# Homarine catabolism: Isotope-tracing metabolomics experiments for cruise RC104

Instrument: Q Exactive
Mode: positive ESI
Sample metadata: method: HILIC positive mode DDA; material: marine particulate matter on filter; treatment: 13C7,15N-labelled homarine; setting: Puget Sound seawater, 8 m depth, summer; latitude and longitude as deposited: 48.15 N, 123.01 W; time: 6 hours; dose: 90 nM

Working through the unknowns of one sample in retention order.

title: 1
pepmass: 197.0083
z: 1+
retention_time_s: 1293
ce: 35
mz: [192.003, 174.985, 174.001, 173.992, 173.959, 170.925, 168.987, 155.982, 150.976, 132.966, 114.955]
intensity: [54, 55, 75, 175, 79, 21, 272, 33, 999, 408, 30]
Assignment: Likely inorganic or metal-containing ion. Confidence 0.80.

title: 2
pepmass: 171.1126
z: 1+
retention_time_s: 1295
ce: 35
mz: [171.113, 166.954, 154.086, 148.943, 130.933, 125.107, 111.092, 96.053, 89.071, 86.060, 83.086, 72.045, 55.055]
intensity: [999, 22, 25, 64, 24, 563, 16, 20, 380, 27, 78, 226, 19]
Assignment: C8H15N2O2+; most likely C8H14N2O2 as [M+H]+. No structure assigned. Confidence 0.82. The spectrum may be mixed.
Peak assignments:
- 72.045 C3H6NO+
- 83.086 C6H11+
- 86.060 C4H8NO+
- 89.071 C3H9N2O+
- 125.107 C7H13N2+
- 154.086 C8H12NO2+
- 171.113 C8H15N2O2+ precursor

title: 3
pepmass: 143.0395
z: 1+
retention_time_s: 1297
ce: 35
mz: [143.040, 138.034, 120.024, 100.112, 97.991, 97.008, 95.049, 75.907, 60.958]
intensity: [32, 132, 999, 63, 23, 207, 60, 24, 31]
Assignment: By mass alone: 95.049 C6H7O+. Formula: undetermined. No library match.

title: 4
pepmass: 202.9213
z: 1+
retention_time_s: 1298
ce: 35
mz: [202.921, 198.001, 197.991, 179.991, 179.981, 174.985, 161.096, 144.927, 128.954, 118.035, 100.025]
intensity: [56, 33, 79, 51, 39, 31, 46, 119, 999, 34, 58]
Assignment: Likely inorganic or metal-containing ion. Confidence 0.80.

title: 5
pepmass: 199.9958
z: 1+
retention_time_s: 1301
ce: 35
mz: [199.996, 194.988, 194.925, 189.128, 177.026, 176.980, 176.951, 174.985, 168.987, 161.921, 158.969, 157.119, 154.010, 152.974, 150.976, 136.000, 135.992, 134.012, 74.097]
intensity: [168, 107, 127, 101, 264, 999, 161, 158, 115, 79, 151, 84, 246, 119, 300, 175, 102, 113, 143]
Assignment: Likely inorganic or metal-containing ion. Confidence 0.80. The spectrum may be mixed.

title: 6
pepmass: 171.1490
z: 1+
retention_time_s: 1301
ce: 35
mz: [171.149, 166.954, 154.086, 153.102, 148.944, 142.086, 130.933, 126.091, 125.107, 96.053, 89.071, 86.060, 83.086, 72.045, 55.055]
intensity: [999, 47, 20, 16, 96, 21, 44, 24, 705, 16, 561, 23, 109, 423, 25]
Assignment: C9H19N2O+; most likely C9H18N2O as [M+H]+. No structure assigned. Confidence 0.83.
Peak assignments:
- 72.045 C3H6NO+
- 83.086 C6H11+
- 89.071 C3H9N2O+
- 125.107 C7H13N2+
- 171.149 C9H19N2O+ precursor

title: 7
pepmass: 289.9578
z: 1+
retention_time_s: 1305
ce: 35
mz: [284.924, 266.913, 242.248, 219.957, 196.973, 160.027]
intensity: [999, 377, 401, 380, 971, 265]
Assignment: Likely inorganic or metal-containing ion. Confidence 0.65.

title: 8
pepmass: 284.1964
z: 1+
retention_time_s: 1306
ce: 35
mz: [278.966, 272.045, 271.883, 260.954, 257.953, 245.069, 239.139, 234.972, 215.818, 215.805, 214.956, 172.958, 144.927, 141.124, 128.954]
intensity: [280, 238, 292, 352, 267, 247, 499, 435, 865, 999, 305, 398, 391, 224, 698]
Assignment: Likely inorganic or metal-containing ion. This scan alone may not settle the call. Confidence 0.78.

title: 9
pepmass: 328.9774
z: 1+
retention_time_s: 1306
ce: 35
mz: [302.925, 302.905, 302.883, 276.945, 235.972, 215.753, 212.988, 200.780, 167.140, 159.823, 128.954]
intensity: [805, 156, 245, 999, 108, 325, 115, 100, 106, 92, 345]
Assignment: Likely inorganic or metal-containing ion. Confidence 0.80.

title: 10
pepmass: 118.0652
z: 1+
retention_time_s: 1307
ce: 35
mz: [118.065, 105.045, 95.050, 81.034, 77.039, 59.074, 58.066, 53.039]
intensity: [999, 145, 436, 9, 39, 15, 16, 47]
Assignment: Tentative composition C8H8N+.

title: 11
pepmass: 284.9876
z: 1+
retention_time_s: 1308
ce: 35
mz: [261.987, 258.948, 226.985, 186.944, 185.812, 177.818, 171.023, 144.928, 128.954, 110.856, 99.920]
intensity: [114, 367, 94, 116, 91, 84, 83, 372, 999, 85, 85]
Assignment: Likely inorganic or metal-containing ion. Confidence 0.80.

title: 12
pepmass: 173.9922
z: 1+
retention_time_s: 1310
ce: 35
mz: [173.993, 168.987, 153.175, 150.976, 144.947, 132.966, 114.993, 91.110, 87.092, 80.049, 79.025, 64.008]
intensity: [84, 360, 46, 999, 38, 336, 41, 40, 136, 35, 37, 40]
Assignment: Likely inorganic or metal-containing ion. Confidence 0.80.

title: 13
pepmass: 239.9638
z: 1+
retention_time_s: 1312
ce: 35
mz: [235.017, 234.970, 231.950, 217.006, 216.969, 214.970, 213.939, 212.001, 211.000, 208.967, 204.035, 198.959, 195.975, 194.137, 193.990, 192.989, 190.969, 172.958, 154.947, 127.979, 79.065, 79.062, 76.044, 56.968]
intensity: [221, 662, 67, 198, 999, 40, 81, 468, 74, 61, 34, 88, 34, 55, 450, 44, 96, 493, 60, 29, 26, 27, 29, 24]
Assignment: Likely inorganic or metal-containing ion. Confidence 0.80.

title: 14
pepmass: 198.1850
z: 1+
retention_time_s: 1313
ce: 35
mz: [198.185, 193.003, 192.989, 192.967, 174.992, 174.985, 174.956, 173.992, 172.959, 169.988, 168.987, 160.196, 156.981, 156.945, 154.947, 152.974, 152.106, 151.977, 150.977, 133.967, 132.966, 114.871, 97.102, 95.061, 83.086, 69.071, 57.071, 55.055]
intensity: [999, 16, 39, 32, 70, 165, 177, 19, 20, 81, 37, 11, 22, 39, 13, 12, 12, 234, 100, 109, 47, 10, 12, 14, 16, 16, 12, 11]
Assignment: Likely inorganic or metal-containing ion. Confidence 0.80. The spectrum may be mixed.

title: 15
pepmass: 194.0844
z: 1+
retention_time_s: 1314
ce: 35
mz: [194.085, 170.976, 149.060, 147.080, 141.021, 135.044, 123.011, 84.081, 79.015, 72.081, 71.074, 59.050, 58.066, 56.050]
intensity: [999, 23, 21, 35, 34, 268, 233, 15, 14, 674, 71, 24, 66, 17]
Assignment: Tentative composition C7H16NO3S+. Confidence 0.77.
Peak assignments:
- 58.066 C3H8N+
- 72.081 C4H10N+
- 123.011 C3H7O3S+
- 194.085 C7H16NO3S+ precursor

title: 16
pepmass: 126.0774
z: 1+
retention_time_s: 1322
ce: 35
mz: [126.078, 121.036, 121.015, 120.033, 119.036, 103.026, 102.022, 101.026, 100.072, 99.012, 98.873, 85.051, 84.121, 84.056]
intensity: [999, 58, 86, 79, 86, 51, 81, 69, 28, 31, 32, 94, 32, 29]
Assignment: Composition C4H8N5+; not identified further. The spectrum may be mixed.

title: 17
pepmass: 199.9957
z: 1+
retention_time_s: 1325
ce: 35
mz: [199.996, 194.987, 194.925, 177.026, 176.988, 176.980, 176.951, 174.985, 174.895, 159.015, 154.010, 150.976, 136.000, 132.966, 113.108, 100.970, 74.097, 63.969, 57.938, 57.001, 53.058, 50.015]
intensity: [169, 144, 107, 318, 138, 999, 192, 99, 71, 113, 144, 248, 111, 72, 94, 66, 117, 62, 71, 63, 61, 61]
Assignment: Likely inorganic or metal-containing ion. Confidence 0.80.

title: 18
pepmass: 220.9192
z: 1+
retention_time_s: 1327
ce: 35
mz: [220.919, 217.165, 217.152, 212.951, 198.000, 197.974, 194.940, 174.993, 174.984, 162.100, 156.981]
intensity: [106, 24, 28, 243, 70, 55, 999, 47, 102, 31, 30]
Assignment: Likely inorganic or metal-containing ion. Confidence 0.80.

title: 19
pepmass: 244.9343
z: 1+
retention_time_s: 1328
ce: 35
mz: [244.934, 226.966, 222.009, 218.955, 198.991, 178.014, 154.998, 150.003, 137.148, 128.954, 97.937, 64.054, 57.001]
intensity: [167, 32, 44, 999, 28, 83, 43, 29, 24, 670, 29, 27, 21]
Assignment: Likely inorganic or metal-containing ion. Confidence 0.80. The spectrum may be mixed.
